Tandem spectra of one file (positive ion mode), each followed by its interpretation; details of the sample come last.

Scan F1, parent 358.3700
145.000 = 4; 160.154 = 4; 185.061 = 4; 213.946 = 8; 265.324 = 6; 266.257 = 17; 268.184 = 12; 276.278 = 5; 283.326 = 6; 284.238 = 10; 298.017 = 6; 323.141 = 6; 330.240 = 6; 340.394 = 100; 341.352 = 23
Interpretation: Best ion formula, uncertain: C22H48NO2+. Some main peaks are unassigned, so the spectrum may be mixed. Retention 22.8 min.

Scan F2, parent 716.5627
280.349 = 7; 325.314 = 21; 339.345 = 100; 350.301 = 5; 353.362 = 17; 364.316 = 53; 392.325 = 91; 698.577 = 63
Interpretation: Best ion formula, uncertain: C40H79NO7P+. A better scan would help confirm this. Some main peaks are unassigned, so the spectrum may be mixed. Retention 22.6 min.

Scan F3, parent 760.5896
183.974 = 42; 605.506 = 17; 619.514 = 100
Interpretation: Best ion formula, uncertain: C42H83NO8P+. A better scan would help confirm this. Retention 22.8 min.

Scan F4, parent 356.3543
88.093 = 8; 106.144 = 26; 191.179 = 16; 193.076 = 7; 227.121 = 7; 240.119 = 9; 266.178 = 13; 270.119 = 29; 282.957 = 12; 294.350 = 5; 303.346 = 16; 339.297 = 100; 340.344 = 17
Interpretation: Best ion formula, uncertain: C22H46NO2+. Some main peaks are unassigned, so the spectrum may be mixed. Retention 22.5 min.

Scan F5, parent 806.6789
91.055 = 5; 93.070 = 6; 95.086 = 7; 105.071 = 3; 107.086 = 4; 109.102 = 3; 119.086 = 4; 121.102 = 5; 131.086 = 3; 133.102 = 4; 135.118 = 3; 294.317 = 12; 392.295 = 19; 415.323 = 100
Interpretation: Fragments with one fitting formula: 121.102 C9H13+, 95.086 C7H11+, 93.070 C7H9+. Retention 23.0 min.

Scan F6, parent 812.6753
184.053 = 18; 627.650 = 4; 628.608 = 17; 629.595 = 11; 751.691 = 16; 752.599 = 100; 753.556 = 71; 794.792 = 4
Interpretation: A weak lead: SM 42:3;O2, C47H91N2O6P, [M+H]+. What was isolated is the M+1 isotope of that ion. Retention 22.4 min.

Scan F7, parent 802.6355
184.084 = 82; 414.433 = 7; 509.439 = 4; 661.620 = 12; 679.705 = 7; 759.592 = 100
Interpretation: Best ion formula, uncertain: C45H89NO8P+. Likely class: Glycerophospholipids. Retention 23.0 min.
Fragment ions: 414.433 C26H56NO2+; 759.592 C43H84O8P+

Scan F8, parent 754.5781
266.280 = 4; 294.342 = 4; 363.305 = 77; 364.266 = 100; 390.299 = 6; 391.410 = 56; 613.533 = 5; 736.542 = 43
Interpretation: Likely formula C43H82NO8P ([M+H-H2O]+, ion C43H81NO7P+). Likely class: Glycerophospholipids. Retention 22.6 min.
Fragment ions: 363.305 C20H44O3P+; 364.266 C25H34NO+; 736.542 C43H77O7P+•

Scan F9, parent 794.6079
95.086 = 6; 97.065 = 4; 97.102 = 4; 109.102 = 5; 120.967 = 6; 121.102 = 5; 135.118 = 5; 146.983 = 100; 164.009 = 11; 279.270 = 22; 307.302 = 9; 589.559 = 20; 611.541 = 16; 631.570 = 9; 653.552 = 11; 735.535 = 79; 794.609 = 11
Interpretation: A weak lead: PC O-36:2, C44H86NO7P, [M+Na]+. Retention 22.9 min.
Fragment ions: 95.086 C7H11+; 97.065 C6H9O+; 97.102 C7H13+; 109.102 C8H13+; 121.102 C9H13+; 135.118 C10H15+; 146.983 C2H5NaO4P+; 164.009 C2H8NNaO4P+; 279.270 C19H35O+; 307.302 C21H39O+; 589.559 C39H73O3+; 631.570 C41H75O4+; 735.535 C41H77NaO7P+; 794.609 precursor

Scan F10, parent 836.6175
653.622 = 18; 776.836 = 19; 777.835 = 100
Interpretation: Best ion formula, uncertain: C46H88NNaO8P+. A better scan would help confirm this. Some main peaks are unassigned, so the spectrum may be mixed. Retention 22.4 min.

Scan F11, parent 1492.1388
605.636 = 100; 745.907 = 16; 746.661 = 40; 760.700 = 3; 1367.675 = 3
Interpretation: Best ion formula, uncertain: C82H161N2O16P2+. Another ion of the same compound would help confirm this. Some main peaks are unassigned, so the spectrum may be mixed. Retention 22.5 min.

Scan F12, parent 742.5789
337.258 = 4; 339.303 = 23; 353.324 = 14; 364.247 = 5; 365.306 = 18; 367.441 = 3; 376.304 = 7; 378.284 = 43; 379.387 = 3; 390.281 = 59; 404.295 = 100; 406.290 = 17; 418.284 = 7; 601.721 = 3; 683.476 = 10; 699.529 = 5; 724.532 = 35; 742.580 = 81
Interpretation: Best ion formula, uncertain: C42H81NO7P+. Likely class: Glycerophospholipids. Retention 22.7 min.
Fragment ions: 390.281 C27H36NO+; 404.295 C21H43NO4P+; 742.580 precursor

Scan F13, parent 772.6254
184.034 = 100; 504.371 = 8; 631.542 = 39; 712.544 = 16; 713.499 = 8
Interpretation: Best ion formula, uncertain: C44H87NO7P+. A better scan would help confirm this. Some main peaks are unassigned, so the spectrum may be mixed. Retention 23.0 min.

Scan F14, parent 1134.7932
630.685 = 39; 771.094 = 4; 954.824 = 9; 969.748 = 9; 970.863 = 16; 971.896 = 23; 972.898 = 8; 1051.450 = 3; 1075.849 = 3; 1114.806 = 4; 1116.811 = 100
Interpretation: Best ion formula, uncertain: C60H112NO18+. A better scan would help confirm this. Retention 22.9 min.

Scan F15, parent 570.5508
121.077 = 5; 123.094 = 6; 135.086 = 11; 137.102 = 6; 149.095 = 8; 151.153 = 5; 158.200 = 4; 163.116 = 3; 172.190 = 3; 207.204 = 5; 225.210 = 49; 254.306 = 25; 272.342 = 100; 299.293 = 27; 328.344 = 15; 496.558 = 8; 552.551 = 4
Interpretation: Best ion formula, uncertain: C35H72NO4+. A better scan would help confirm this. Some main peaks are unassigned, so the spectrum may be mixed. Retention 22.9 min.

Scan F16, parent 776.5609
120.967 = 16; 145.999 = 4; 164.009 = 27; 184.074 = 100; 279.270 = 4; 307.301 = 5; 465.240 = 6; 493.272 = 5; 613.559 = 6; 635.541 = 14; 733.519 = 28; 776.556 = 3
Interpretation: Best ion formula, uncertain: C43H80NNaO7P+. Retention 22.8 min.
Fragment ions: 164.009 C2H8NNaO4P+; 279.270 C19H35O+; 307.301 C21H39O+; 465.240 C23H39NaO6P+; 493.272 C25H43NaO6P+; 613.559 C41H73O3+; 635.541 C41H72NaO3+; 733.519 C41H75NaO7P+; 776.556 precursor

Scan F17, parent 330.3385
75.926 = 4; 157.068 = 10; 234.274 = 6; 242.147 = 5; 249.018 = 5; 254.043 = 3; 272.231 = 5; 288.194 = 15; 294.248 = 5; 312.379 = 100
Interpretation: Best ion formula, uncertain: C20H44NO2+. Some main peaks are unassigned, so the spectrum may be mixed. Retention 23.1 min.

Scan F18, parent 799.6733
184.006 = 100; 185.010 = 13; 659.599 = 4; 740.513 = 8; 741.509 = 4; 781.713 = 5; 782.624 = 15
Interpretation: Best ion formula, uncertain: C46H92N2O6P+. A better scan would help confirm this. Retention 22.9 min.

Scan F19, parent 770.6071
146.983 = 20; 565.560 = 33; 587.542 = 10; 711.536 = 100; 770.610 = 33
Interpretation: Likely formula C42H86NO7P ([M+Na]+, ion C42H86NNaO7P+). Likely class: Glycerophospholipids. Retention 23.0 min.
Fragment ions: 146.983 C2H5NaO4P+; 565.560 C37H73O3+; 711.536 C39H77NaO7P+; 770.610 precursor

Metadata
Species: Homo sapiens
MS platform: LTQ Orbitrap Velos
This injection: material: cells; treatment: viral protein NSP5 plasmid; strain: HEK293T; time: 48 h
Study: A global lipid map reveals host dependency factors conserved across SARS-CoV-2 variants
